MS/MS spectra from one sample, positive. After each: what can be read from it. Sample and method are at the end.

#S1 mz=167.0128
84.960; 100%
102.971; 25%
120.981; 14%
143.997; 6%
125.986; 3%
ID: Likely inorganic or metal-containing ion. (p = 0.80). It comes off at 8.4 min.

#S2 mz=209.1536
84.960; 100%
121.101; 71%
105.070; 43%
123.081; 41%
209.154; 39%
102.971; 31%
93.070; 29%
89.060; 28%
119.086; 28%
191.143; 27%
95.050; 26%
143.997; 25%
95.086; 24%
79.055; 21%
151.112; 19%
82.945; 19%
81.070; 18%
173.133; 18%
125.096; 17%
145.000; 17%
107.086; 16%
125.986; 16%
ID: Likely formula C13H20O2 ([M+H]+, ion C13H21O2+). (p = 0.94). It comes off at 8.4 min.
Peak formulas, by exact mass: m/z 209.154 C13H21O2+ (precursor); m/z 191.143 C13H19O+ (H2O lost); m/z 173.133 C13H17+ (2 H2O lost); m/z 151.112 C10H15O+ (C3H6O lost); m/z 125.096 C8H13O+ (C5H8O lost); m/z 123.081 C8H11O+ (C5H10O lost); m/z 121.101 C9H13+ (C4H8O2 lost); m/z 119.086 C9H11+ (C4H10O2 lost); m/z 107.086 C8H11+; m/z 105.070 C8H9+; m/z 95.086 C7H11+; m/z 95.050 C6H7O+; m/z 93.070 C7H9+; m/z 81.070 C6H9+; m/z 79.055 C6H7+
Possible structures for C13H20O2 [M+H]+ (probability): 0.14 CC(=O)C=CC12OC1(C)CCCC2(C)C; 0.86 not listed

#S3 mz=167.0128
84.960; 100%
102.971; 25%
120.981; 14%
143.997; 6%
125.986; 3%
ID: Likely inorganic or metal-containing ion. (p = 0.80). It comes off at 8.5 min.

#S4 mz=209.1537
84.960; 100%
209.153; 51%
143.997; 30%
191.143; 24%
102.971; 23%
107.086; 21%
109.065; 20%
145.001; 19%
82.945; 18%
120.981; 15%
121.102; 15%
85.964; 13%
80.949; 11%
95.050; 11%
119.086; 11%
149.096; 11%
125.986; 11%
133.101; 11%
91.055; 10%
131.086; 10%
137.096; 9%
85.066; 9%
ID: Ion formula C13H21O2+; adduct and structure open. A better scan would help confirm this. Much of the strong signal is not assigned to this ion. It comes off at 8.5 min.

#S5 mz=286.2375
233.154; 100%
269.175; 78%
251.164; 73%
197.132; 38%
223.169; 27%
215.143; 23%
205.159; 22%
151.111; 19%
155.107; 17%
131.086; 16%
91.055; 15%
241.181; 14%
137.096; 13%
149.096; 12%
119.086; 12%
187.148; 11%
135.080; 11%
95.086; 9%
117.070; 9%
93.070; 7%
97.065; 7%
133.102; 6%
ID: Ion formula C16H32NO3+; adduct and structure open. A better scan would help confirm this. Much of the strong signal is not assigned to this ion. It comes off at 8.6 min.

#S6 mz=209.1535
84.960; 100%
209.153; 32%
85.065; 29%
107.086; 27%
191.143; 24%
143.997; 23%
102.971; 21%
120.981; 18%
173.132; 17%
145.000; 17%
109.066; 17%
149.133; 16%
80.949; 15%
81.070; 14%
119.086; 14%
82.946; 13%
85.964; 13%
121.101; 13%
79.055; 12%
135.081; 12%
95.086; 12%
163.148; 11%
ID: Ion formula C13H21O2+; adduct and structure open. It comes off at 8.6 min.

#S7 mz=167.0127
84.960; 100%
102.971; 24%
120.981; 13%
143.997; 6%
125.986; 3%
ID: Likely inorganic or metal-containing ion. (p = 0.80). It comes off at 8.7 min.

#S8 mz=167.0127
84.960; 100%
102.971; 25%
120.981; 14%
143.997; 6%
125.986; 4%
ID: Likely inorganic or metal-containing ion. (p = 0.80). It comes off at 8.9 min.

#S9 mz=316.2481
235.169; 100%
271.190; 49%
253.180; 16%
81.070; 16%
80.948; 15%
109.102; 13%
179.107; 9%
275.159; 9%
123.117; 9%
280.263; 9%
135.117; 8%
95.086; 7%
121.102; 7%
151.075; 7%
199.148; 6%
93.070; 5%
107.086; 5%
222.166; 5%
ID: Likely formula C17H30O4 ([M+NH4]+, ion C17H34NO4+). (p = 0.79). It comes off at 8.9 min.
Peak formulas, by exact mass: m/z 271.190 C15H27O4+ (C2H7N lost); m/z 235.169 C15H23O2+ (C2H11NO2 lost); m/z 199.148 C15H19+; m/z 151.075 C9H11O2+; m/z 135.117 C10H15+; m/z 123.117 C9H15+; m/z 121.102 C9H13+; m/z 109.102 C8H13+; m/z 107.086 C8H11+; m/z 95.086 C7H11+; m/z 93.070 C7H9+; m/z 81.070 C6H9+

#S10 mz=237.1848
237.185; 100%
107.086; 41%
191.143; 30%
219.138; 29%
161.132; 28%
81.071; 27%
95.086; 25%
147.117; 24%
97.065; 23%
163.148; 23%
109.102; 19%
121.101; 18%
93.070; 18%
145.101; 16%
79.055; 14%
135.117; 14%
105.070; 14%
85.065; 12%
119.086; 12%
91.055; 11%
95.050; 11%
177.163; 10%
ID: Likely formula C15H24O2 ([M+H]+, ion C15H25O2+). (p = 0.74). It comes off at 8.9 min.
Peak formulas, by exact mass: m/z 237.185 C15H25O2+ (precursor); m/z 191.143 C13H19O+ (C2H6O lost); m/z 163.148 C12H19+ (C3H6O2 lost); m/z 161.132 C12H17+ (C3H8O2 lost); m/z 147.117 C11H15+ (C4H10O2 lost); m/z 135.117 C10H15+; m/z 121.101 C9H13+; m/z 119.086 C9H11+; m/z 109.102 C8H13+; m/z 107.086 C8H11+; m/z 105.070 C8H9+; m/z 97.065 C6H9O+; m/z 95.086 C7H11+; m/z 95.050 C6H7O+; m/z 93.070 C7H9+; m/z 91.055 C7H7+; m/z 85.065 C5H9O+; m/z 81.071 C6H9+; m/z 79.055 C6H7+

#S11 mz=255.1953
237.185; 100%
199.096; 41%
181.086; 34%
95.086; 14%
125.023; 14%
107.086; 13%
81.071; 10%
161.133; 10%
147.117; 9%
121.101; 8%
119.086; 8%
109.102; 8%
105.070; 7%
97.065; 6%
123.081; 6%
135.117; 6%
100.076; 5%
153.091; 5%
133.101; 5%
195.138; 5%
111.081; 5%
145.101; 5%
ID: Likely formula C15H26O3 ([M+H]+, ion C15H27O3+). (p = 0.75). It comes off at 9.0 min.
Peak formulas, by exact mass: m/z 237.185 C15H25O2+ (H2O lost); m/z 195.138 C12H19O2+ (C3H8O lost); m/z 161.133 C12H17+ (C3H10O3 lost); m/z 153.091 C9H13O2+; m/z 135.117 C10H15+; m/z 133.101 C10H13+; m/z 123.081 C8H11O+; m/z 121.101 C9H13+; m/z 119.086 C9H11+; m/z 111.081 C7H11O+; m/z 109.102 C8H13+; m/z 107.086 C8H11+; m/z 105.070 C8H9+; m/z 97.065 C6H9O+; m/z 95.086 C7H11+; m/z 81.071 C6H9+

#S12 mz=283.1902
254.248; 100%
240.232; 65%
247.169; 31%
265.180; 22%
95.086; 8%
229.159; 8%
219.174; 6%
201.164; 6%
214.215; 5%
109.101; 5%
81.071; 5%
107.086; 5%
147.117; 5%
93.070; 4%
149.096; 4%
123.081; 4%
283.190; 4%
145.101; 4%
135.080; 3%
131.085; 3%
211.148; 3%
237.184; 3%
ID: Tentative composition C16H27O4+. Much of the strong signal is not assigned to this ion. It comes off at 9.0 min.

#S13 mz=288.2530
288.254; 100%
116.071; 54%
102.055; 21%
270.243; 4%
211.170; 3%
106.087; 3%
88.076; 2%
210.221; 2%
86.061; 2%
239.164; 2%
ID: Tentatively 2-(dodecylamino)-3-hydroxybutanoic acid, CCCCCCCCCCCCNC(C(=O)O)C(C)O or a related isomer (C16H33NO3, [M+H]+). (p = 0.58). It comes off at 9.0 min.
Peak formulas, by exact mass: m/z 288.254 C16H34NO3+ (precursor); m/z 270.243 C16H32NO2+ (H2O lost); m/z 211.170 C13H23O2+ (C3H11NO lost); m/z 116.071 C5H10NO2+; m/z 106.087 C4H12NO2+; m/z 102.055 C4H8NO2+; m/z 88.076 C4H10NO+
Possible structures for C16H33NO3 [M+H]+ (probability): 0.58 2-(dodecylamino)-3-hydroxybutanoic acid, CCCCCCCCCCCCNC(C(=O)O)C(C)O; 0.42 not listed

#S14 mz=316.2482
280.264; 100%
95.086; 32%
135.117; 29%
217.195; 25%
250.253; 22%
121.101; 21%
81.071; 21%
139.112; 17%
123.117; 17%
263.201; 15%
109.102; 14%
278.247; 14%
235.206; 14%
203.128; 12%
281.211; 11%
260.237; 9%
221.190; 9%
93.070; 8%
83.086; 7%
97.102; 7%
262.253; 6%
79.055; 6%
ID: Likely formula C17H30O4 ([M+NH4]+, ion C17H34NO4+). A better scan would help confirm this. (p = 0.86). It comes off at 9.0 min.
Peak formulas, by exact mass: m/z 281.211 C17H29O3+ (H2O + NH3 lost); m/z 263.201 C17H27O2+ (2 H2O + NH3 lost); m/z 235.206 C16H27O+ (CH7NO3 lost); m/z 221.190 C15H25O+ (C2H9NO3 lost); m/z 217.195 C16H25+ (CH9NO4 lost); m/z 203.128 C10H19O4+; m/z 139.112 C9H15O+; m/z 135.117 C10H15+; m/z 123.117 C9H15+; m/z 121.101 C9H13+; m/z 109.102 C8H13+; m/z 97.102 C7H13+; m/z 95.086 C7H11+; m/z 93.070 C7H9+; m/z 83.086 C6H11+; m/z 81.071 C6H9+; m/z 79.055 C6H7+

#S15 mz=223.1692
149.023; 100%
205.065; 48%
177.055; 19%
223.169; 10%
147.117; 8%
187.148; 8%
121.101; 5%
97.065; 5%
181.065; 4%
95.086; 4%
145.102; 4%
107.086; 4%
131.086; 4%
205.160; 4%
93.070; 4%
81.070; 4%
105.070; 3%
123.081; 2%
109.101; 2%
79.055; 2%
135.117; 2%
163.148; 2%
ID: Ion formula C14H23O2+; adduct and structure open. Much of the strong signal is not assigned to this ion. It comes off at 9.1 min.

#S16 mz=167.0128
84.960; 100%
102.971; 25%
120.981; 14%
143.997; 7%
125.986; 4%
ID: Likely inorganic or metal-containing ion. (p = 0.80). It comes off at 9.2 min.

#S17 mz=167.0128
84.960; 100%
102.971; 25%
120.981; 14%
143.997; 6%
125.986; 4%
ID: Likely inorganic or metal-containing ion. (p = 0.80). It comes off at 9.3 min.

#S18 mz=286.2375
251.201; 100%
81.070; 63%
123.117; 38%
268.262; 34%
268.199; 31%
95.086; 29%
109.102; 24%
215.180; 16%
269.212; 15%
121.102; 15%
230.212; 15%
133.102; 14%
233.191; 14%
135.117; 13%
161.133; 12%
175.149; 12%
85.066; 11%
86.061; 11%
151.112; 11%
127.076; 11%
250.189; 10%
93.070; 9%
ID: Likely formula C16H28O3 ([M+NH4]+, ion C16H32NO3+). (p = 0.72). It comes off at 9.3 min.
Peak formulas, by exact mass: m/z 269.212 C16H29O3+ (NH3 lost); m/z 251.201 C16H27O2+ (H2O + NH3 lost); m/z 233.191 C16H25O+ (2 H2O + NH3 lost); m/z 230.212 C13H28NO2+ (C3H4O lost); m/z 215.180 C16H23+ (H9NO3 lost); m/z 175.149 C13H19+; m/z 151.112 C10H15O+; m/z 135.117 C10H15+; m/z 133.102 C10H13+; m/z 127.076 C7H11O2+; m/z 123.117 C9H15+; m/z 121.102 C9H13+; m/z 109.102 C8H13+; m/z 95.086 C7H11+; m/z 93.070 C7H9+; m/z 85.066 C5H9O+; m/z 81.070 C6H9+

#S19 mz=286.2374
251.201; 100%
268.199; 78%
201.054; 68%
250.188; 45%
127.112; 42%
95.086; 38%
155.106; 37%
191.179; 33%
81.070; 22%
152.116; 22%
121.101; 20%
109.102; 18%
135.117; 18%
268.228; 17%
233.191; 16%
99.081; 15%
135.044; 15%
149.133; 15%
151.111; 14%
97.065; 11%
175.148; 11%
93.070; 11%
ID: Likely formula C16H28O3 ([M+NH4]+, ion C16H32NO3+). (p = 0.88). It comes off at 9.4 min.
Peak formulas, by exact mass: m/z 268.228 C16H30NO2+ (H2O lost); m/z 251.201 C16H27O2+ (H2O + NH3 lost); m/z 233.191 C16H25O+ (2 H2O + NH3 lost); m/z 191.179 C14H23+ (C2H9NO3 lost); m/z 175.148 C13H19+; m/z 155.106 C9H15O2+; m/z 151.111 C10H15O+; m/z 149.133 C11H17+; m/z 135.117 C10H15+; m/z 127.112 C8H15O+; m/z 121.101 C9H13+; m/z 109.102 C8H13+; m/z 99.081 C6H11O+; m/z 97.065 C6H9O+; m/z 95.086 C7H11+; m/z 93.070 C7H9+; m/z 81.070 C6H9+

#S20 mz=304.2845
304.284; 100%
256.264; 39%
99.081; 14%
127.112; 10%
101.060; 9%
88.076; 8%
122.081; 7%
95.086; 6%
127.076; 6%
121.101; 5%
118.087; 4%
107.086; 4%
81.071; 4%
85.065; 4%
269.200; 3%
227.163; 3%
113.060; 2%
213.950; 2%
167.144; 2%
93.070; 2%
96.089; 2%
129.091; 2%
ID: Tentative composition C17H38NO3+. (p = 0.83). It comes off at 9.4 min.
Peak formulas, by exact mass: m/z 304.284 C17H38NO3+ (precursor); m/z 256.264 C16H34NO+ (CH4O2 lost); m/z 167.144 C11H19O+; m/z 129.091 C7H13O2+; m/z 127.112 C8H15O+; m/z 127.076 C7H11O2+; m/z 122.081 C4H12NO3+; m/z 121.101 C9H13+; m/z 118.087 C5H12NO2+; m/z 113.060 C6H9O2+; m/z 107.086 C8H11+; m/z 101.060 C5H9O2+; m/z 99.081 C6H11O+; m/z 95.086 C7H11+; m/z 93.070 C7H9+; m/z 88.076 C4H10NO+; m/z 85.065 C5H9O+; m/z 81.071 C6H9+

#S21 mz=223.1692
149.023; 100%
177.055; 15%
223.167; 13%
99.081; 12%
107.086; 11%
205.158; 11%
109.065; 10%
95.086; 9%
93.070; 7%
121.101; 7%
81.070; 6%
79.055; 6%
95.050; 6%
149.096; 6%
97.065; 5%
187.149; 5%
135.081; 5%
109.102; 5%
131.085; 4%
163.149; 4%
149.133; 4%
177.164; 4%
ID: Ion formula C14H23O2+; adduct and structure open. Much of the strong signal is not assigned to this ion. It comes off at 9.5 min.

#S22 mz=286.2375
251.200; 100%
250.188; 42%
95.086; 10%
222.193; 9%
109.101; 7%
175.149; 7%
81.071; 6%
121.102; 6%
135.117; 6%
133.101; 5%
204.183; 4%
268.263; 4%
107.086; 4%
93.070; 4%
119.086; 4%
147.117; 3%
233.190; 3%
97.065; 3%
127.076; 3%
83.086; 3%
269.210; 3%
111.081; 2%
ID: Likely formula C16H28O3 ([M+NH4]+, ion C16H32NO3+). (p = 0.83). It comes off at 9.5 min.
Peak formulas, by exact mass: m/z 251.200 C16H27O2+ (H2O + NH3 lost); m/z 175.149 C13H19+; m/z 135.117 C10H15+; m/z 133.101 C10H13+; m/z 121.102 C9H13+; m/z 109.101 C8H13+; m/z 95.086 C7H11+; m/z 81.071 C6H9+

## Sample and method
Acquired on: Q Exactive
Sample: run type: blank
Study: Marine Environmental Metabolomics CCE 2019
